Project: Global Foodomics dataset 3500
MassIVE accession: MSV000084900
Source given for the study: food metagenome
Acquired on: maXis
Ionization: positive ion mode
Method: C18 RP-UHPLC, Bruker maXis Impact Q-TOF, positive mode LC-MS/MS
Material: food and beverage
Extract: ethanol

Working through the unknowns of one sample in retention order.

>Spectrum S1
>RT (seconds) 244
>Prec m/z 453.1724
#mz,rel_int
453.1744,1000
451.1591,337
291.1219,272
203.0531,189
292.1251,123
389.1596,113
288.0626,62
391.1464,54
Ion C20H30NaO10+, likely [M+Na]+ of C20H30O10; structure open.

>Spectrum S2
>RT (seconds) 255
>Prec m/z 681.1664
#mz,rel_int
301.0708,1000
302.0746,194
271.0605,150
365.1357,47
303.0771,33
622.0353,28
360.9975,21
[M+H]+ of C30H32O18; a weak lead is Chrysoeriol 7-O-(6''-malonyl-apiosyl-glucoside), COc1cc(-c2cc(=O)c3c(O)cc(OC4OC(COC(=O)CC(=O)O)C(O)C(O)C4OC4OCC(O)(CO)C4O)cc3o2)ccc1O or something close to it. Likely class: Flavonoids.

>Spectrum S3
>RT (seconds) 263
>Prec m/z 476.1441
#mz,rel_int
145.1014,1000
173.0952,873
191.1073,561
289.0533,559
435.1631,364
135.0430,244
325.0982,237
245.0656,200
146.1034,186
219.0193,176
Small ions: 145.1014 C11H13+.

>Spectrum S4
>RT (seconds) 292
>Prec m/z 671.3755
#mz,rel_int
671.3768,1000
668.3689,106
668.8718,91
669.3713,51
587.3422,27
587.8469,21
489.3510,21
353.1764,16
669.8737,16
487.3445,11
Tentative composition C36H56NaO10+. A better scan would help confirm this.

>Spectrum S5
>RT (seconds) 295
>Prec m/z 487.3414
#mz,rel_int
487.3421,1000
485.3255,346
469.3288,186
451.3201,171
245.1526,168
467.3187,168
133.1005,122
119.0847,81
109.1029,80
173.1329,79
Losses from the precursor: 2 H2O to 451.3201. Composition C30H47O5+; not identified further. A better scan would help confirm this.

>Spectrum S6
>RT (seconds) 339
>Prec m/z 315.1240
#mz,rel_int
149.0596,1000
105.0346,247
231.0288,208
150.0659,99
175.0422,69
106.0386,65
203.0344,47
[M+H]+ of C18H18O5; probably Diethylene glycol dibenzoate, O=C(OCCOCCOC(=O)c1ccccc1)c1ccccc1 or a near isomer.
Possible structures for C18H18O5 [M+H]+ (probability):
Diethylene glycol dibenzoate, O=C(OCCOCCOC(=O)c1ccccc1)c1ccccc1 0.41
not listed 0.59

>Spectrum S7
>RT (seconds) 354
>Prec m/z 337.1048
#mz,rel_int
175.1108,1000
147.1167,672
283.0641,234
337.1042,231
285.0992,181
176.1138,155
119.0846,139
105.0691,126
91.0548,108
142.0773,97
Tentative composition C18H18NaO5+. This ion alone may not settle the call.

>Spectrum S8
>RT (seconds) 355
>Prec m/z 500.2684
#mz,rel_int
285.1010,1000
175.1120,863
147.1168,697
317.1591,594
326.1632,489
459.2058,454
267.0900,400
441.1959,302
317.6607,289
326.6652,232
Losses from the precursor: C3H9N to 441.1959. Small ions: 147.1168 C11H15+. Candidate ion formulas, none certain: C25H42NO7S+ 0.69.

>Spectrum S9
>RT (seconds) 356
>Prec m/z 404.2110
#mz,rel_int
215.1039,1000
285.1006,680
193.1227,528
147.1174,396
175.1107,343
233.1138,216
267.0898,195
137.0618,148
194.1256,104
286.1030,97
Small ions: 147.1174 C11H15+.

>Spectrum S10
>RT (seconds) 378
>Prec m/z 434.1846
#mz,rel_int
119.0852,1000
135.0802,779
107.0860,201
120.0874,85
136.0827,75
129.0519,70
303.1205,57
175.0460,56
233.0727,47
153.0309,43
Small ions: 119.0852 C9H11+, 107.0860 C8H11+.

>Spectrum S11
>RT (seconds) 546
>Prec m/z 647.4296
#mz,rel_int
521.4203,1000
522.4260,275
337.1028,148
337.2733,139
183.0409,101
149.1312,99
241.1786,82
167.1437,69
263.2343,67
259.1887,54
Ion C34H64O9P+, likely [M+H]+ of C34H63O9P; structure open.
Possible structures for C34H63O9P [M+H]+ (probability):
CCCCCC=CCC=CCCCCCCCC(=O)OC(COC(=O)CCCCCCCCCCO)COP(=O)(O)OCC (in silico) 0.11
CCCCCC=CCC=CCCCCCCCC(=O)OCC(COP(=O)(O)OCC)OC(=O)CCCCCCCCCCO (in silico) 0.05
not listed 0.84

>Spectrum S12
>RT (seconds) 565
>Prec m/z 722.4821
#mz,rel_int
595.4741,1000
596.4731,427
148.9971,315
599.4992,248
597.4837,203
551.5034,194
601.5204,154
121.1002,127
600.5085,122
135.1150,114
Tentative composition C39H71NaO8P+. What was isolated is the M+1 isotope of that ion.

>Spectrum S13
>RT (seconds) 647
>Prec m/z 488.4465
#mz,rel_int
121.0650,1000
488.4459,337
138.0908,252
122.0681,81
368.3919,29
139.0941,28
[M+H]+ of C32H57NO2; a weak lead is N-Tetracosanoyltyramine, CCCCCCCCCCCCCCCCCCCCCCCC(=O)NCCc1ccc(O)cc1 or something close to it. Likely class: Phenols.
Possible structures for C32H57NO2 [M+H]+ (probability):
N-Tetracosanoyltyramine, CCCCCCCCCCCCCCCCCCCCCCCC(=O)NCCc1ccc(O)cc1 0.68
not listed 0.32

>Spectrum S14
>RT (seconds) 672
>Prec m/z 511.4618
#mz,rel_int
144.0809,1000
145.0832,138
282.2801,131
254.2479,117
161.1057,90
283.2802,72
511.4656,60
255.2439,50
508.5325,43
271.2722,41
[M+H]+ of C34H58N2O; probably tryptamine-C24:0, CCCCCCCCCCCCCCCCCCCCCCCC(=O)NCCc1c[nH]c2ccccc12 or a near isomer. Likely class: Indoles and derivatives.
Possible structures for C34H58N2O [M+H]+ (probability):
tryptamine-C24:0, CCCCCCCCCCCCCCCCCCCCCCCC(=O)NCCc1c[nH]c2ccccc12 0.72
not listed 0.28

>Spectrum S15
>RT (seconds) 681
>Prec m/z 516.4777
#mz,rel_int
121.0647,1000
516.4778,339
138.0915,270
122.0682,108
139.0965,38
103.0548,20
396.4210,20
[M+H]+ of C34H61NO2; a weak lead is N-[2-(4-hydroxyphenyl)ethyl]hexacosanamide, CCCCCCCCCCCCCCCCCCCCCCCCCC(=O)NCCc1ccc(O)cc1 or something close to it. Likely class: Phenols.
Possible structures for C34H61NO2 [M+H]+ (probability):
N-[2-(4-hydroxyphenyl)ethyl]hexacosanamide, CCCCCCCCCCCCCCCCCCCCCCCCCC(=O)NCCc1ccc(O)cc1 0.57
not listed 0.43

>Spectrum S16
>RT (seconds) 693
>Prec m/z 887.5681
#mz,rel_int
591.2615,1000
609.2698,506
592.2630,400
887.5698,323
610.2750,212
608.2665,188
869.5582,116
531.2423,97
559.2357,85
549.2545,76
Losses from the precursor: H2O to 869.5582. Ion C55H75N4O6+, likely [M+H]+ of C55H74N4O6; structure open. Likely class: Tetrapyrroles and derivatives. A better scan would help confirm this.

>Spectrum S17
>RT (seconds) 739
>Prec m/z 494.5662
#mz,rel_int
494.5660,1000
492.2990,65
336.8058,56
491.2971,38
Tentative composition C34H72N+.

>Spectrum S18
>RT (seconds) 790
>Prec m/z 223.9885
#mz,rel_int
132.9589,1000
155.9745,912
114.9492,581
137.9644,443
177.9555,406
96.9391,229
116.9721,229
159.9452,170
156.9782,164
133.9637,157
Likely inorganic or metal-containing ion.
